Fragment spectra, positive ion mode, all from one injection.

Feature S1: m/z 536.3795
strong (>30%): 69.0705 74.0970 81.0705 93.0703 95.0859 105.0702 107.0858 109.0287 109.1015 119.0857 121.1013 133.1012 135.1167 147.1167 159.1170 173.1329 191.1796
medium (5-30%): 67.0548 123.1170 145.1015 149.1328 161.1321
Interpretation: Low-mass fragments fit 149.1328 C11H17+, 119.0857 C9H11+, 109.1015 C8H13+, 109.0287 C6H5O2+, 107.0858 C8H11+, 105.0702 C8H9+, 95.0859 C7H11+, 93.0703 C7H9+. No formula scored well. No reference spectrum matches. Elutes at 564 s.

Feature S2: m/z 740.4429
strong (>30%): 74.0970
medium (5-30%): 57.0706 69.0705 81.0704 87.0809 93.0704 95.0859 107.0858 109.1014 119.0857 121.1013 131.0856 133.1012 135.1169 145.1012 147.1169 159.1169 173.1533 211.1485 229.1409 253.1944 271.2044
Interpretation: Low-mass fragments fit 173.1533 C10H21O2+, 119.0857 C9H11+, 109.1014 C8H13+, 107.0858 C8H11+, 95.0859 C7H11+, 93.0704 C7H9+, 87.0809 C5H11O+, 81.0704 C6H9+. No formula scored well. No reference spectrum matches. Elutes at 565 s.

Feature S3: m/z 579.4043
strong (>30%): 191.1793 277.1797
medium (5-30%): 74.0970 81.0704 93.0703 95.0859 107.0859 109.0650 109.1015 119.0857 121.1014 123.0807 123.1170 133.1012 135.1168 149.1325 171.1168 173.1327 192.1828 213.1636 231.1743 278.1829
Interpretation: Low-mass fragments fit 149.1325 C11H17+, 123.0807 C8H11O+, 119.0857 C9H11+, 109.1015 C8H13+, 109.0650 C7H9O+, 107.0859 C8H11+, 95.0859 C7H11+, 93.0703 C7H9+, 81.0704 C6H9+. No formula scored well. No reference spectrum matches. Elutes at 565 s.

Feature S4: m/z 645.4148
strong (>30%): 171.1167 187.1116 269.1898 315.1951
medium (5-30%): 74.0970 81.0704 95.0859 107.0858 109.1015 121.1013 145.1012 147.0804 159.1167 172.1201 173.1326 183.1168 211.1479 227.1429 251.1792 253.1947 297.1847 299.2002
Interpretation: Low-mass fragments fit 109.1015 C8H13+, 107.0858 C8H11+, 95.0859 C7H11+, 81.0704 C6H9+. No formula scored well. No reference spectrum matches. Elutes at 566 s.

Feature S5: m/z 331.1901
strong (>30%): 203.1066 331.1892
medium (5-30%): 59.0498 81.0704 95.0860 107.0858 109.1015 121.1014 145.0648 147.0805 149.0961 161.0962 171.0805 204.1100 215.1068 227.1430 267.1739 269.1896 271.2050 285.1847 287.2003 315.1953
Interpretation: [M+H]+ of C20H26O4; best candidate, uncertain: 15-Hydroxy-7-oxodehydroabietic acid, CC(C)(O)c1ccc2c(c1)C(=O)CC1C(C)(C(=O)O)CCCC21C. Likely class: Prenol lipids. Elutes at 566 s.
Ranked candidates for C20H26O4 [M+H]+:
- 15-Hydroxy-7-oxodehydroabietic acid, CC(C)(O)c1ccc2c(c1)C(=O)CC1C(C)(C(=O)O)CCCC21C (0.57)
- something else (0.43)
Peaks:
- m/z 59.0498 C3H7O+
- m/z 81.0704 C6H9+
- m/z 95.0860 C7H11+
- m/z 107.0858 C8H11+
- m/z 109.1015 C8H13+
- m/z 145.0648 C10H9O+
- m/z 147.0805 C10H11O+
- m/z 161.0962 C11H13O+
- m/z 171.0805 C12H11O+
- m/z 203.1066 C13H15O2+
- m/z 215.1068 C14H15O2+
- m/z 227.1430 C16H19O+
- m/z 267.1739 C19H23O+ (loss of CH2O2 + H2O)
- m/z 269.1896 C19H25O+ (loss of CH2O3)
- m/z 285.1847 C19H25O2+ (loss of CH2O2)
- m/z 287.2003 C19H27O2+ (loss of CO2)
- m/z 331.1892 C20H27O4+ precursor

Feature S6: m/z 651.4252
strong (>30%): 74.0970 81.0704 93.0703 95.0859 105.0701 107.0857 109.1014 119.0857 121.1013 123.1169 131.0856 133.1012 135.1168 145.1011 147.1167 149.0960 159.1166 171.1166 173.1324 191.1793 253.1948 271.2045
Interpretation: Tentative composition C40H59O7+. This ion alone may not settle the call. Elutes at 568 s.
Peaks:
- m/z 81.0704 C6H9+
- m/z 93.0703 C7H9+
- m/z 95.0859 C7H11+
- m/z 105.0701 C8H9+
- m/z 107.0857 C8H11+
- m/z 109.1014 C8H13+
- m/z 119.0857 C9H11+
- m/z 191.1793 C14H23+
- m/z 253.1948 C19H25+

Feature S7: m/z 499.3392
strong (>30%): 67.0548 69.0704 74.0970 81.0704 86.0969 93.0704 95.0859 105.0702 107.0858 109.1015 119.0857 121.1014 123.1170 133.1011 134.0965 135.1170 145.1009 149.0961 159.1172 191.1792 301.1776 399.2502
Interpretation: Low-mass fragments fit 134.0965 C9H12N+, 119.0857 C9H11+, 109.1015 C8H13+, 107.0858 C8H11+, 105.0702 C8H9+, 95.0859 C7H11+, 93.0704 C7H9+, 86.0969 C5H12N+, 81.0704 C6H9+, 69.0704 C5H9+. Often a marker: 86.0969 (leucine or isoleucine immonium); isomers are possible. No formula scored well. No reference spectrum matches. Elutes at 568 s.

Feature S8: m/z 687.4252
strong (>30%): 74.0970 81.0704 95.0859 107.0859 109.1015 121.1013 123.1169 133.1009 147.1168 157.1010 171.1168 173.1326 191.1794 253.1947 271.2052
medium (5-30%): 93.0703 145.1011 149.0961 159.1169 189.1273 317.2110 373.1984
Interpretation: Low-mass fragments fit 109.1015 C8H13+, 107.0859 C8H11+, 95.0859 C7H11+, 93.0703 C7H9+, 81.0704 C6H9+. No formula scored well. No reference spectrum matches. Elutes at 569 s.

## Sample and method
Source given for the study: environmental samples
Instrument: Q Exactive HF
Preparation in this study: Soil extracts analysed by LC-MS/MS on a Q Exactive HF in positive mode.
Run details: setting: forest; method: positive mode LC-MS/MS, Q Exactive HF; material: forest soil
Dataset: Tuebingen Forest Soil Meta-Metabolome
